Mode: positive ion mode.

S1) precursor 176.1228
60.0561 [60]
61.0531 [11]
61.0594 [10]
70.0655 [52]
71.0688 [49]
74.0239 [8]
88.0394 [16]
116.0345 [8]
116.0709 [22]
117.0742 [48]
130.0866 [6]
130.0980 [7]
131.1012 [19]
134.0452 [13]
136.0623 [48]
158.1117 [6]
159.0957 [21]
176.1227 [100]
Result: Ion formula C6H15N4O2+; adduct and structure open. The selected precursor is its M+1 isotope peak. It comes off at 0.6 min.

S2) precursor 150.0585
56.0500 [50] = C3H6N+
61.0111 [13] = C2H5S+
65.0608 [19]
86.0965 [100] = C5H12N+
87.0041 [33]
87.0264 [6] = C4H7S+
87.0998 [5]
89.0598 [9] = C4H9O2+
95.0310 [7]
96.0093 [5]
102.0550 [21] = C4H8NO2+
104.0529 [75] = C4H10NS+
110.0202 [12]
113.9639 [22]
131.9745 [7]
132.1023 [16]
133.0322 [49] = C5H9O2S+
150.0588 [10] = precursor
Result: [M+H]+ of C5H11NO2S, probably Methionine, CSCCC(N)C(=O)O. Class: Carboxylic acids and derivatives. Confidence 0.84. It comes off at 0.8 min.
Structure candidates for C5H11NO2S [M+H]+, most likely first: Methionine, CSCCC(N)C(=O)O 84% | other 16%

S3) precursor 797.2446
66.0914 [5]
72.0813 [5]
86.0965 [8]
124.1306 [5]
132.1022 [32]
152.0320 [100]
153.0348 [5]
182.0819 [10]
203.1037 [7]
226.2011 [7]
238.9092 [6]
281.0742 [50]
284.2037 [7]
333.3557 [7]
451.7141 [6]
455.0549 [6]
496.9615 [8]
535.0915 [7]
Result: Fragments with one fitting formula: 132.1022 C6H14NO2+, 86.0965 C5H12N+, 72.0813 C4H10N+. It comes off at 0.7 min.

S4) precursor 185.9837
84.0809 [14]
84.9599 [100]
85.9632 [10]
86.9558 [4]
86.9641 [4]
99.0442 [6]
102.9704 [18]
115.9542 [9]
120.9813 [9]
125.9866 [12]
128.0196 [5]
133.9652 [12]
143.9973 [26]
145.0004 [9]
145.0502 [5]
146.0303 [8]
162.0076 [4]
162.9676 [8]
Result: Reads as inorganic or metal-containing ion. Confidence 0.80. It comes off at 0.4 min.

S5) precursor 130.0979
70.0654 [100] = C4H8N+
71.0687 [4]
84.0445 [5] = C4H6NO+
84.0809 [13]
112.0871 [28] = C5H10N3+
130.0978 [8] = precursor
Result: Ion C5H12N3O+, likely [M+H]+ of C5H11N3O; structure open. Confidence 0.85. It comes off at 0.6 min.
Structure candidates for C5H11N3O [M+H]+, most likely first: 4-guanidinobutanal, N=C(N)NCCCC=O 30% | 2-hydroxypyrrolidine-1-carboximidamide, N=C(N)N1CCCC1O 15% | other 55%

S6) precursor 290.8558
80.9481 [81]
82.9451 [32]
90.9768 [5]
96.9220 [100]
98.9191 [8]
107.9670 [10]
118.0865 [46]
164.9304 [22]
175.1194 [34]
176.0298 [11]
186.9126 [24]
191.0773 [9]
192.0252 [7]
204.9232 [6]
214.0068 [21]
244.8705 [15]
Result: Reads as inorganic or metal-containing ion. Confidence 0.65. It comes off at 0.5 min.

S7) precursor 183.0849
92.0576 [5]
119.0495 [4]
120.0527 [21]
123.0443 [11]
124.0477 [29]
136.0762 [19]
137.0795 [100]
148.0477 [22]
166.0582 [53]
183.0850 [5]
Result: Ion formula C9H12NO3+; adduct and structure open. The selected precursor is its M+1 isotope peak. It comes off at 0.7 min.

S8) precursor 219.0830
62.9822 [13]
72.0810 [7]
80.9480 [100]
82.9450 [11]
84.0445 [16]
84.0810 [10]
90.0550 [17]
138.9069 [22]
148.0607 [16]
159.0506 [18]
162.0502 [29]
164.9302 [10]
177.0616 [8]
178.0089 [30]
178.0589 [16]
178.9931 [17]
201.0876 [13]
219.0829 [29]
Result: No annotation. It comes off at 0.5 min.

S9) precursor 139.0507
93.0448 [6] = C5H5N2+
95.0604 [11] = C5H7N2+
98.9843 [58]
121.0400 [70] = C6H5N2O+
122.0433 [6]
139.0507 [100] = precursor
Result: [M+H]+ of C6H6N2O2, probably Urocanic acid, O=C(O)C=Cc1cnc[nH]1. Class: Azoles. Confidence 0.84. It comes off at 0.6 min.
Structure candidates for C6H6N2O2 [M+H]+, most likely first: Urocanic acid, O=C(O)C=Cc1cnc[nH]1 84% | 2-(1H-pyrimidin-6-ylidene)acetic acid, O=C(O)C=C1C=CN=CN1 4% | other 12%

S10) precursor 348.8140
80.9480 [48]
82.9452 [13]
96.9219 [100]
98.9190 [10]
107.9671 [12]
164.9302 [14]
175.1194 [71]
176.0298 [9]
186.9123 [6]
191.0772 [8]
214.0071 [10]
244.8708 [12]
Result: Reads as inorganic or metal-containing ion. Confidence 0.65. It comes off at 0.5 min.

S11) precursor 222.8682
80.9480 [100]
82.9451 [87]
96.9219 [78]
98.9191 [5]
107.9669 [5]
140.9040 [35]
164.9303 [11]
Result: Reads as inorganic or metal-containing ion. Confidence 0.80. It comes off at 0.5 min.

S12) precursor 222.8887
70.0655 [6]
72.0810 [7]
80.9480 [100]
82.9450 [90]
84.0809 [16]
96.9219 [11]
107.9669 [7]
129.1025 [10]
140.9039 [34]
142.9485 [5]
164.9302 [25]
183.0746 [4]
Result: Reads as inorganic or metal-containing ion. Confidence 0.80. It comes off at 0.5 min.

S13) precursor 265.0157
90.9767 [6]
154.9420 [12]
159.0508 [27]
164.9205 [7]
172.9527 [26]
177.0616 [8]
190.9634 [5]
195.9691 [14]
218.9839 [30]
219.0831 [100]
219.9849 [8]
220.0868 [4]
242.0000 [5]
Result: Reads as inorganic or metal-containing ion. Confidence 0.80. It comes off at 0.4 min.

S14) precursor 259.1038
84.0445 [23] = C4H6NO+
86.0965 [4] = C5H12N+
110.0351 [43] = C4H4N3O+
127.0618 [82] = C4H7N4O+
128.0458 [42] = C4H6N3O2+
130.0502 [100] = C5H8NO3+
131.0536 [5]
147.0767 [7] = C5H11N2O3+
Result: Likely Acadesine, NC(=O)c1ncn(C2OC(CO)C(O)C2O)c1N or a close isomer (C9H14N4O5, [M+H]+). Confidence 0.71. It comes off at 0.6 min.
Structure candidates for C9H14N4O5 [M+H]+, most likely first: Acadesine, NC(=O)c1ncn(C2OC(CO)C(O)C2O)c1N 33% | other 67%

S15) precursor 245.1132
70.0654 [100] = C4H8N+
71.0688 [5]
72.0811 [8] = C4H10N+
84.0809 [15] = C5H10N+
112.0507 [7]
112.0871 [5]
129.1025 [5] = C6H13N2O+
147.1131 [6] = C6H15N2O2+
148.0608 [5] = C5H10NO4+
245.1134 [30] = precursor
Result: Tentatively Prolylglutamic acid, O=C(O)CCC(NC(=O)C1CCCN1)C(=O)O or a related isomer (C10H16N2O5, [M+H]+). Class: Carboxylic acids and derivatives. Confidence 0.61. It comes off at 0.6 min.
Structure candidates for C10H16N2O5 [M+H]+, most likely first: Prolylglutamic acid, O=C(O)CCC(NC(=O)C1CCCN1)C(=O)O 61% | other 39%

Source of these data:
Organism: Staphylococcus aureus
Instrument: Q Exactive
Preparation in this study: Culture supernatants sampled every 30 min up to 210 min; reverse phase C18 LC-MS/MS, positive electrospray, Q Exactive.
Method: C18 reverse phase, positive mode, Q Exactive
Material: culture supernatant
Time: 210 min
Medium: RPMI + 10% LB
Study: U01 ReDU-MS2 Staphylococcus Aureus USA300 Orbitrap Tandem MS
Tags: RPMI, CA-MHB, Exo-metabolomics
Repository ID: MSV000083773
